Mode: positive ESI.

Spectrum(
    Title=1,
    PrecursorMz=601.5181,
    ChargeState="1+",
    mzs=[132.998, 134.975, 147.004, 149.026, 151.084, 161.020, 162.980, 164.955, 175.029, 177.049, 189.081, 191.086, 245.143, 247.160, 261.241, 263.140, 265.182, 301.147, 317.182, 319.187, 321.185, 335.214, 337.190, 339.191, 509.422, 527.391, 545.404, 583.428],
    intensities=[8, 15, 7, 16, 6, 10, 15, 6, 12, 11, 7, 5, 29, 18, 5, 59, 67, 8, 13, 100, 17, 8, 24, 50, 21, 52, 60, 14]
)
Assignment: Tentative composition C39H69O4+. A better scan would help confirm this. Some main peaks are unassigned, so the spectrum may be mixed. tR 1661 s.

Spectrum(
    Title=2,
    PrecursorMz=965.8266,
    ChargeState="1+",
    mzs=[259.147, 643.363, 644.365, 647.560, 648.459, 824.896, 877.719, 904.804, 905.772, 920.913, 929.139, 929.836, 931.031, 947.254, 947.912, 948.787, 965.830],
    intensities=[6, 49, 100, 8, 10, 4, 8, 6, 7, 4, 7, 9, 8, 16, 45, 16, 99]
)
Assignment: Tentative composition C61H109N2O6+. This ion alone may not settle the call. Some main peaks are unassigned, so the spectrum may be mixed. tR 1642 s.

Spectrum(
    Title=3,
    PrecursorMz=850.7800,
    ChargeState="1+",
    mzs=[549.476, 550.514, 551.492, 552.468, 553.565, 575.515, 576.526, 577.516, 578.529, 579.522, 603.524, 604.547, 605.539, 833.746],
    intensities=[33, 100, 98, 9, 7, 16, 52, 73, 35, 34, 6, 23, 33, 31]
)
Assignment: Tentative composition C53H102NO6+. The selected precursor is its M+2 isotope peak. tR 1648 s.

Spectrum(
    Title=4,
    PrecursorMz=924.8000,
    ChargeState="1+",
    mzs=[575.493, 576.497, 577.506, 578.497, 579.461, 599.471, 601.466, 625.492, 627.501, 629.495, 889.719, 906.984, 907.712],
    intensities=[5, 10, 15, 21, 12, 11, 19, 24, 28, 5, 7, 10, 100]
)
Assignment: Tentative composition C59H106NO6+. A better scan would help confirm this. Some main peaks are unassigned, so the spectrum may be mixed. tR 1631 s.

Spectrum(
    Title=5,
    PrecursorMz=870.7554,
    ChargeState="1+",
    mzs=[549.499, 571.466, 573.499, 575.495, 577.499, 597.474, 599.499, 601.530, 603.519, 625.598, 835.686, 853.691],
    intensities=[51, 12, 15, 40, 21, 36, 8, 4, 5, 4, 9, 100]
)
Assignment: Tentative composition C55H100NO6+. tR 1615 s.

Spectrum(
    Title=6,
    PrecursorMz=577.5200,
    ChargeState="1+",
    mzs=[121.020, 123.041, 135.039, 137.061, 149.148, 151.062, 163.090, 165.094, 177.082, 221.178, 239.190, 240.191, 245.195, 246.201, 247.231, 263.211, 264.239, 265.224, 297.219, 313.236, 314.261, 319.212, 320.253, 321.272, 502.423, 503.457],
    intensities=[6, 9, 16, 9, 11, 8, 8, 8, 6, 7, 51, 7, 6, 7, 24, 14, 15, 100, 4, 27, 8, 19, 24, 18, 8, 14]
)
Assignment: Tentative composition C37H69O4+. A better scan would help confirm this. Some main peaks are unassigned, so the spectrum may be mixed. tR 1656 s.

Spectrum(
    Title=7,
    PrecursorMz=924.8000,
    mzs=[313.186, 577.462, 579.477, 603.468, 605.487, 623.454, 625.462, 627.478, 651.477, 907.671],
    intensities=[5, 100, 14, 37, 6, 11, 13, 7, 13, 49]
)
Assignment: Ion formula C59H106NO6+; adduct and structure open. A better scan would help confirm this. Some main peaks are unassigned, so the spectrum may be mixed. tR 1659 s.

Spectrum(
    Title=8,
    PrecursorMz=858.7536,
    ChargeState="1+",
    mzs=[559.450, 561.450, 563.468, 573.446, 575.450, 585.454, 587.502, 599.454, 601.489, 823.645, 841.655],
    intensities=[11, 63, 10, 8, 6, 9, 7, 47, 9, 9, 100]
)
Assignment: Ion formula C54H100NO6+; adduct and structure open. A better scan would help confirm this. Some main peaks are unassigned, so the spectrum may be mixed. tR 1612 s.

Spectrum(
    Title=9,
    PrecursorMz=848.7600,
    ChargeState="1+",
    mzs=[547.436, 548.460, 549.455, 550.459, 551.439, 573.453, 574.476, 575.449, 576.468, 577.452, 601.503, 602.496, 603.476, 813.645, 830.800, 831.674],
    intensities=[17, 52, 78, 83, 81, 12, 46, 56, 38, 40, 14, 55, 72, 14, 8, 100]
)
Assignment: Tentative composition C53H100NO6+. The selected precursor is its M+2 isotope peak. tR 1621 s.

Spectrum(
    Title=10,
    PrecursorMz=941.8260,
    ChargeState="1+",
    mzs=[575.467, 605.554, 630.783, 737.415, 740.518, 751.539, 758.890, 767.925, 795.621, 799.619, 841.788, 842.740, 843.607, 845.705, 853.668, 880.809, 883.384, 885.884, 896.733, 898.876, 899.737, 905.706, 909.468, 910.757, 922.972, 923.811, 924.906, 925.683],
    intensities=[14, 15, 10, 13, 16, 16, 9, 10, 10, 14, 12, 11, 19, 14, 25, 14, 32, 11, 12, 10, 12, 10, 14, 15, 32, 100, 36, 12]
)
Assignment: Tentative composition C59H109N2O6+. This ion alone may not settle the call. tR 1652 s.

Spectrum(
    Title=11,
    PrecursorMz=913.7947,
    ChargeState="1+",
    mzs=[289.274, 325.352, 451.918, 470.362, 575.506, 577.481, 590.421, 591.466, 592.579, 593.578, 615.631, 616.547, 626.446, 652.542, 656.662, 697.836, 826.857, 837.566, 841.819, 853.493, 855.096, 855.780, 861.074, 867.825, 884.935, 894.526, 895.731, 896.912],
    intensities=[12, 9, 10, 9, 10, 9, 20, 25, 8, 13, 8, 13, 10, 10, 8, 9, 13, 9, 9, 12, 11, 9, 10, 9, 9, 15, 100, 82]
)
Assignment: Tentative composition C57H105N2O6+. This ion alone may not settle the call. tR 1633 s.

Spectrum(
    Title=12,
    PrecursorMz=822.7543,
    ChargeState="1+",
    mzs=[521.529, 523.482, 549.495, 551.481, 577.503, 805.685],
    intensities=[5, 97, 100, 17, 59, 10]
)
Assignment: Tentative composition C51H100NO6+. tR 1647 s.

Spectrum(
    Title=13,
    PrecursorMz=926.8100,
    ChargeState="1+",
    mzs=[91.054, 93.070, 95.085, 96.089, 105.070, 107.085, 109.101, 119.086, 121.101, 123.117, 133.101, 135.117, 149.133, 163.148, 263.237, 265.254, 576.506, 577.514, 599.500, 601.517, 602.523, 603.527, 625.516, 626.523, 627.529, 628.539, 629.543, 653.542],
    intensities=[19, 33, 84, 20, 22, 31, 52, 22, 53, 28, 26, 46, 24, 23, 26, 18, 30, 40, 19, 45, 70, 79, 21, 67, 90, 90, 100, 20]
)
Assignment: Ion formula C59H106NO6+; adduct and structure open. The selected precursor is its M+2 isotope peak. tR 1635 s.

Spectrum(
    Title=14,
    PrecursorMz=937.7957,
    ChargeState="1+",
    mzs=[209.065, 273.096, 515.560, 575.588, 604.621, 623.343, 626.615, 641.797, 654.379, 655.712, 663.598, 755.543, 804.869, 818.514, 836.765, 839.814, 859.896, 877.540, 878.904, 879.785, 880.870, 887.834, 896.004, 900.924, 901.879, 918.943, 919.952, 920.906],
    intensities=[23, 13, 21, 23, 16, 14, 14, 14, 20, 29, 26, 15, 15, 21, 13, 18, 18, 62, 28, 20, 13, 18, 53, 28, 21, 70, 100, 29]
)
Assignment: Tentative composition C59H105N2O6+. This ion alone may not settle the call. tR 1609 s.

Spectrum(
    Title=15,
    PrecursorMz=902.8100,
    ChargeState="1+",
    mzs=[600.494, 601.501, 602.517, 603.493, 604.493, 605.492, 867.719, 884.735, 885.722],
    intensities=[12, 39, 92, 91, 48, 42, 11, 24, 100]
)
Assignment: Tentative composition C57H106NO6+. The selected precursor is its M+2 isotope peak. tR 1658 s.

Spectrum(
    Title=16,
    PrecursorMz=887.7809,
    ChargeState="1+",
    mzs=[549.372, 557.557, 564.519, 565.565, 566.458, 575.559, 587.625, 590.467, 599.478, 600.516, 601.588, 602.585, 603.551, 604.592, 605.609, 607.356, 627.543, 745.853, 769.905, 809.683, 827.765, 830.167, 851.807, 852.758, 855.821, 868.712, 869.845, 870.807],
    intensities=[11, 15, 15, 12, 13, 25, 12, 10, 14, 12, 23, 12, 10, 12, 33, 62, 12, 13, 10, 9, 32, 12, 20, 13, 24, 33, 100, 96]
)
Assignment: Tentative composition C55H103N2O6+. This ion alone may not settle the call. tR 1627 s.

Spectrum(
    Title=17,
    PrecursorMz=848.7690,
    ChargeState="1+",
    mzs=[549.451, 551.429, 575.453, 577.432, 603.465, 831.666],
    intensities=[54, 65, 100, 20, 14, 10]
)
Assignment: Tentative composition C53H102NO6+. Some main peaks are unassigned, so the spectrum may be mixed. tR 1653 s.

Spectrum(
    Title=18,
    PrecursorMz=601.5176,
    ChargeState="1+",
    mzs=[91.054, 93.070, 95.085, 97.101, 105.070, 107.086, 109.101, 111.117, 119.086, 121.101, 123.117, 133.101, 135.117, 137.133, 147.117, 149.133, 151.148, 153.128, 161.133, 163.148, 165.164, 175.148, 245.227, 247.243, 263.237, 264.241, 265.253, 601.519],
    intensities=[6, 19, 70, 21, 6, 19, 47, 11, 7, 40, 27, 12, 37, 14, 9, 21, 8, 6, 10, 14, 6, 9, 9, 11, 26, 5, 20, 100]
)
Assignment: Ion C39H69O4+, likely [M+H-H2O]+ of C39H70O5; structure open. tR 1629 s.
Peak formulas, by exact mass: 91.054 C7H7+; 93.070 C7H9+; 95.085 C7H11+; 97.101 C7H13+; 105.070 C8H9+; 107.086 C8H11+; 109.101 C8H13+; 111.117 C8H15+; 119.086 C9H11+; 121.101 C9H13+; 123.117 C9H15+; 133.101 C10H13+; 135.117 C10H15+; 137.133 C10H17+; 147.117 C11H15+; 149.133 C11H17+; 151.148 C11H19+; 153.128 C10H17O+; 161.133 C12H17+; 163.148 C12H19+; 165.164 C12H21+; 175.148 C13H19+; 245.227 C18H29+; 247.243 C18H31+; 263.237 C18H31O+; 265.253 C18H33O+; 601.519 C39H69O4+ (precursor)

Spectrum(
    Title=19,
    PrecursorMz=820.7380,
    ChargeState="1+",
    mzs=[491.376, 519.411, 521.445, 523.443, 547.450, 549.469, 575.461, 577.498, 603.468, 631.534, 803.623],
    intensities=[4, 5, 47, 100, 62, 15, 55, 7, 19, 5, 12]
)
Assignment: Ion formula C51H98NO6+; adduct and structure open. A better scan would help confirm this. Some main peaks are unassigned, so the spectrum may be mixed. tR 1626 s.

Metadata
Organism: Homo sapiens
Mass spectrometer: LTQ Velos ETD
Study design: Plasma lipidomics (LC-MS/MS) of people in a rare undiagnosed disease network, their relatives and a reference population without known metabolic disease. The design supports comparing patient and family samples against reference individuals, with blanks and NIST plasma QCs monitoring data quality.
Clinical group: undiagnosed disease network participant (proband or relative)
Method: LC-MS/MS lipidomics positive mode
Material: blood plasma
Dataset: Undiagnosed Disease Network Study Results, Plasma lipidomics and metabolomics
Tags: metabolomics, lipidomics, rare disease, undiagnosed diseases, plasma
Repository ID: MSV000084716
